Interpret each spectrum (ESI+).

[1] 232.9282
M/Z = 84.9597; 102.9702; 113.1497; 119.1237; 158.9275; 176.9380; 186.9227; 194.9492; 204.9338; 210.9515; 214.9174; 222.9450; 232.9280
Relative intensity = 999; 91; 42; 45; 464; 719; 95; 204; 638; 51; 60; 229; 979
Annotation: Reads as inorganic or metal-containing ion. (p = 0.80). Retention 0.2 min.

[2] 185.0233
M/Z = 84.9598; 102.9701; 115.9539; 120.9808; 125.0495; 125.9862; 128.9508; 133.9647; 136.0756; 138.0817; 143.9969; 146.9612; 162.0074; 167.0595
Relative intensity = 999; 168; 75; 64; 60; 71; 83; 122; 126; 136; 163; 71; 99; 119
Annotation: Reads as calcium adduct ion (CaC5H9N2O3+). This scan alone may not settle the call. (p = 0.91). Retention 0.3 min.

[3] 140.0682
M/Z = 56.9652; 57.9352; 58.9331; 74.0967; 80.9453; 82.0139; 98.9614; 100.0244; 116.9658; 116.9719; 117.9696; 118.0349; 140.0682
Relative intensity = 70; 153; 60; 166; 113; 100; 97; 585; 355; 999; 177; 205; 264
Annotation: Ion formula probably C5H11NNaO2+. Another ion of the same compound would help confirm this. Some main peaks are unassigned, so the spectrum may be mixed. Retention 0.2 min.

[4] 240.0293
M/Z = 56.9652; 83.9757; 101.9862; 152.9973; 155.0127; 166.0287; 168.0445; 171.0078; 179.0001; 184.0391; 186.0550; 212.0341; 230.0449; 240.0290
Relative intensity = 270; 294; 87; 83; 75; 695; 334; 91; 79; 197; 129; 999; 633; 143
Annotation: Mass differences fit CO to 212.0341, C2H2O3 to 166.0287. Retention 0.3 min.

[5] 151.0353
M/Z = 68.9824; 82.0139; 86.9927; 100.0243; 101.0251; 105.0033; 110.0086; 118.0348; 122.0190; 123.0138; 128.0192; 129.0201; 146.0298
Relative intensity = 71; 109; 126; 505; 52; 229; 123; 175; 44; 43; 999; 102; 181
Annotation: Reads as magnesium adduct ion (MgC5H7N2O2+). (p = 0.79). Retention 0.2 min.

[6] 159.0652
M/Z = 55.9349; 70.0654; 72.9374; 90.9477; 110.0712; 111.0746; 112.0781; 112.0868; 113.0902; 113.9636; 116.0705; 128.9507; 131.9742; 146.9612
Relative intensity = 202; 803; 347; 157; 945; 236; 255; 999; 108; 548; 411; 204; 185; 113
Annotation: No confident match or formula. Retention 0.3 min.

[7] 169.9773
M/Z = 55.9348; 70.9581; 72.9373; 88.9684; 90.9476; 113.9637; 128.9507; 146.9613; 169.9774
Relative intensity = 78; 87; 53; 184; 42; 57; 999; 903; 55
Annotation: Reads as inorganic or metal-containing ion. (p = 0.80). Retention 0.3 min.

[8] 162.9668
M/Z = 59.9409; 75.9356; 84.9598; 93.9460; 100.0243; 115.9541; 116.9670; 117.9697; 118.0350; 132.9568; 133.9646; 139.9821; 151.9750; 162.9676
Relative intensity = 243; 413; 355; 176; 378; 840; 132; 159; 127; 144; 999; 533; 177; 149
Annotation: Reads as inorganic or metal-containing ion. (p = 0.80). Retention 0.3 min.

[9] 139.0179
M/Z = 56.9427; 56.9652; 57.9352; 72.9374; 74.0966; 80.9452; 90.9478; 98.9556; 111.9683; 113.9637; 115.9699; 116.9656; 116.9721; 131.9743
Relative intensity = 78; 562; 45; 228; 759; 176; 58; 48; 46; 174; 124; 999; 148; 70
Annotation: Reads as inorganic or metal-containing ion. (p = 0.80). Retention 0.2 min.

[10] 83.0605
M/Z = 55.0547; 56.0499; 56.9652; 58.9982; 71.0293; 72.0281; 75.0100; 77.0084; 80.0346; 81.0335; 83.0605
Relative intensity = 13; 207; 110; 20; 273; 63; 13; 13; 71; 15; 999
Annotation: Ion formula C4H7N2+; adduct and structure open. This scan alone may not settle the call. Retention 0.3 min.

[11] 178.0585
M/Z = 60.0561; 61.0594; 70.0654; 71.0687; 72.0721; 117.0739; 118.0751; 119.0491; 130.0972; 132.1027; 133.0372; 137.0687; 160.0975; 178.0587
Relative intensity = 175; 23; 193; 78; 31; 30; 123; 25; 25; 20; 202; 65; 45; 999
annotation = -; -; C4H8N+; -; -; -; -; -; -; -; C5H6N2NaO+ (CH3NO lost); -; -; precursor
Annotation: Likely histidine, NC(Cc1c[nH]cn1)C(=O)O (C6H9N3O2, [M+Na]+). This scan alone may not settle the call. (p = 0.78). Retention 0.3 min.
Chance of each structure for C6H9N3O2 [M+Na]+: histidine, NC(Cc1c[nH]cn1)C(=O)O: 0.78 | 2-(2-amino-1H-imidazol-5-yl)propanoic acid, CC(C(=O)O)c1cnc(N)[nH]1: 0.05 | something else: 0.17

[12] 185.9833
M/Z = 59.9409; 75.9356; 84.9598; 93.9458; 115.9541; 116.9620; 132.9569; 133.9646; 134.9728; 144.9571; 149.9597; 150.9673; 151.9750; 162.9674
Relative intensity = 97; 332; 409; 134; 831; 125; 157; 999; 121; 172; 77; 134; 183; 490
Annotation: Reads as inorganic or metal-containing ion. (p = 0.80). Retention 0.3 min.

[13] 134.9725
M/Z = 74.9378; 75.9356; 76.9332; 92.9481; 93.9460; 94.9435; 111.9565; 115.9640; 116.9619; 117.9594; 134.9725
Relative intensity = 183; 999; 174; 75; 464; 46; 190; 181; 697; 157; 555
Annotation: Reads as inorganic or metal-containing ion. (p = 0.80). Retention 0.3 min.

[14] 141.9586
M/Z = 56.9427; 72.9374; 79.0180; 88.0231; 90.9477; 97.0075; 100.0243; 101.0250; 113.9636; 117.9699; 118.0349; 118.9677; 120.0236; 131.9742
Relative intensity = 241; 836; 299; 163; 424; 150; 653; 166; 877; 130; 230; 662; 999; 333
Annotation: Reads as inorganic or metal-containing ion. (p = 0.80). Retention 0.2 min.

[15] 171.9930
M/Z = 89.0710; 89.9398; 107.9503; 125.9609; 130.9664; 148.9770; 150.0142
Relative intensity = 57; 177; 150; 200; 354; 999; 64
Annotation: Reads as inorganic or metal-containing ion. (p = 0.80). Retention 0.2 min.

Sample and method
Source given for the study: food fermentation metagenome
Mass spectrometer: Q Exactive
Preparation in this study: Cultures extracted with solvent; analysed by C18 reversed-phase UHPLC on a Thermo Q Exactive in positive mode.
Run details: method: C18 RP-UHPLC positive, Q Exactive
Study: cheese cultures - Jan 2018
